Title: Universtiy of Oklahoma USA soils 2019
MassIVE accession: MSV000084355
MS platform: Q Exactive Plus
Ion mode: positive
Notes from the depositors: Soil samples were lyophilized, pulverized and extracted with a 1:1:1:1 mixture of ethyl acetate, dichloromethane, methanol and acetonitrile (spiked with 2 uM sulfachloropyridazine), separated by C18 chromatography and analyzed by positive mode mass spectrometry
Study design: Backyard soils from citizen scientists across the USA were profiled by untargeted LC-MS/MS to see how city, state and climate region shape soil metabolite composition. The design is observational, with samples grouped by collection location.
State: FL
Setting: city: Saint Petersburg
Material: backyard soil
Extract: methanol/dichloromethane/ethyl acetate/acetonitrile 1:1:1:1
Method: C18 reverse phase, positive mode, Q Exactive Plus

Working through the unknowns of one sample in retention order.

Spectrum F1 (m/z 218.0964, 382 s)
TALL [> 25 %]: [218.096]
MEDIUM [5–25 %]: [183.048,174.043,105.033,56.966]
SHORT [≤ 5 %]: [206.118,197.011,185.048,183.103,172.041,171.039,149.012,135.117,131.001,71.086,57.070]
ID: Fragments with one fitting formula: 135.117 C10H15+, 71.086 C5H11+, 57.070 C4H9+.

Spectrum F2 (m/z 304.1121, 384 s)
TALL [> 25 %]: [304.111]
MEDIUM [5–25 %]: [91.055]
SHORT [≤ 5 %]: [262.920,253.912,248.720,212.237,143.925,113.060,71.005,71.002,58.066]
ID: Tentative formulas, best first: C15H18N3O2S+ (57% of fragment height). If right, neutral C15H17N3O2S, [M+H]+. Assuming C15H18N3O2S+: fragment formulas: 113.060 C6H9O2+, 91.055 C7H7+, 58.066 C3H8N+.

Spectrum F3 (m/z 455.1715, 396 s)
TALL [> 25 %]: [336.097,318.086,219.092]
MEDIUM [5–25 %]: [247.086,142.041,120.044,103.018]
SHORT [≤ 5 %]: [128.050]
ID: [M+H]+ of C26H22N4O4; best candidate, uncertain: CCOc1ccccc1NC(=O)c1cc2ccccc2c(N=Nc2ccc(C(N)=O)cc2)c1O.
Ranked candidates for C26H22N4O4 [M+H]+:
  0.67 CCOc1ccccc1NC(=O)c1cc2ccccc2c(N=Nc2ccc(C(N)=O)cc2)c1O
  0.33 something else
Peaks:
  336.097 C18H14N3O4+ loss of C8H9N
  247.086 C16H11N2O+
  219.092 C15H11N2+
  120.044 C7H6NO+

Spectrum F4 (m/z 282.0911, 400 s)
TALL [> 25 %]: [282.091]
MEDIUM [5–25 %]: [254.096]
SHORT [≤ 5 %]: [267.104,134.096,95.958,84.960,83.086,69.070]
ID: Neutral losses: CO to 254.096. Tentative formulas, best first: C12H16N3O3S+ (64% of fragment height); C20H12NO+ (64% of fragment height). If right, neutral C12H15N3O3S, [M+H]+. Assuming C12H16N3O3S+: fragments: 254.096 C11H16N3O2S+, 134.096 C9H12N+, 83.086 C6H11+, 69.070 C5H9+.

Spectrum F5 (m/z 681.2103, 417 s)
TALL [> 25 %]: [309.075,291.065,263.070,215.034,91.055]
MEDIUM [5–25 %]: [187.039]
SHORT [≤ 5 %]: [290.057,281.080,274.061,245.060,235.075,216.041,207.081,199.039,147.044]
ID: Best ion formula, uncertain: C42H33O9+.
Peaks:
  309.075 C18H13O5+
  291.065 C18H11O4+
  263.070 C17H11O3+
  215.034 C12H7O4+
  199.039 C12H7O3+
  187.039 C11H7O3+
  91.055 C7H7+

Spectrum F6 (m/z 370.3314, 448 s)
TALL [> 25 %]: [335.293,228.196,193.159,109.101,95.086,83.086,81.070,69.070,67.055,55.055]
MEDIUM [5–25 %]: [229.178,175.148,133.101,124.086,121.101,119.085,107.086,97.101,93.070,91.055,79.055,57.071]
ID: Likely formula C22H43NO3 ([M+H]+, ion C22H44NO3+).
Peaks:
  228.196 C13H26NO2+ loss of C9H18O
  193.159 C13H21O+ loss of C9H23NO2
  175.148 C13H19+ loss of C9H25NO3
  133.101 C10H13+
  121.101 C9H13+
  119.085 C9H11+
  109.101 C8H13+
  107.086 C8H11+
  97.101 C7H13+
  95.086 C7H11+
  93.070 C7H9+
  91.055 C7H7+
  83.086 C6H11+
  81.070 C6H9+
  79.055 C6H7+
  69.070 C5H9+
  67.055 C5H7+
  57.071 C4H9+
  55.055 C4H7+

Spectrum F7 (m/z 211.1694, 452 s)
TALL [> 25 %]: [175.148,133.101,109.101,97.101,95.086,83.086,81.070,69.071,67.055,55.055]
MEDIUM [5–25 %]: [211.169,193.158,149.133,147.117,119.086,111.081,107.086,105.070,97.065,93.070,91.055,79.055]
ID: Likely the lipid FA 13:1;O (C13H24O3, [M+H-H2O]+).
Peaks:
  211.169 C13H23O2+ (precursor)
  193.158 C13H21O+ loss of H2O
  175.148 C13H19+ loss of 2 H2O
  149.133 C11H17+ loss of C2H6O2
  147.117 C11H15+ loss of C2H8O2
  133.101 C10H13+ loss of C3H10O2
  111.081 C7H11O+ loss of C6H12O
  109.101 C8H13+ loss of C5H10O2
  107.086 C8H11+ loss of C5H12O2
  105.070 C8H9+ loss of C5H14O2
  97.101 C7H13+ loss of C6H10O2
  97.065 C6H9O+ loss of C7H14O
  95.086 C7H11+ loss of C6H12O2
  93.070 C7H9+ loss of C6H14O2
  91.055 C7H7+ loss of C6H16O2
  83.086 C6H11+ loss of C7H12O2
  81.070 C6H9+ loss of C7H14O2
  79.055 C6H7+ loss of C7H16O2
  69.071 C5H9+ loss of C8H14O2
  67.055 C5H7+ loss of C8H16O2
  55.055 C4H7+ loss of C9H16O2

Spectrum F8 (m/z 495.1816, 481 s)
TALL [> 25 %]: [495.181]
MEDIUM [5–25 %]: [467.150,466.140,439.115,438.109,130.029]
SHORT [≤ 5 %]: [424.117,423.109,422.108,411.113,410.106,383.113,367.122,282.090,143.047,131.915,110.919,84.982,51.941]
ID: Best ion formula, uncertain: C32H23N4O2+.

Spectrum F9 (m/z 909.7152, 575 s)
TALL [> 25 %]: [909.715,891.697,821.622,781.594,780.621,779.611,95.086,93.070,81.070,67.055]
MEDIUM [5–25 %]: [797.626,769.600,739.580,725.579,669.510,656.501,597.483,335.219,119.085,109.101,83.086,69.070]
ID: Fragments with one fitting formula: 119.085 C9H11+, 109.101 C8H13+, 95.086 C7H11+, 93.070 C7H9+, 83.086 C6H11+, 81.070 C6H9+, 69.070 C5H9+, 67.055 C5H7+.

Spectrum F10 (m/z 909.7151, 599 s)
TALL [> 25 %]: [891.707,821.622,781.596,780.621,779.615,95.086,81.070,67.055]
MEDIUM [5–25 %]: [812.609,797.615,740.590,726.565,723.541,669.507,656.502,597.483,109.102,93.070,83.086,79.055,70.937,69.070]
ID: Neutral losses: H2O to 891.707. Fragments with one fitting formula: 109.102 C8H13+, 95.086 C7H11+, 93.070 C7H9+, 83.086 C6H11+, 81.070 C6H9+, 79.055 C6H7+, 69.070 C5H9+, 67.055 C5H7+.

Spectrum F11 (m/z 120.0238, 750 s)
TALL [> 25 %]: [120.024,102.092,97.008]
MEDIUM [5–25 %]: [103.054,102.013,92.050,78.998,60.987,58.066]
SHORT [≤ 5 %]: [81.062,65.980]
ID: No annotation.
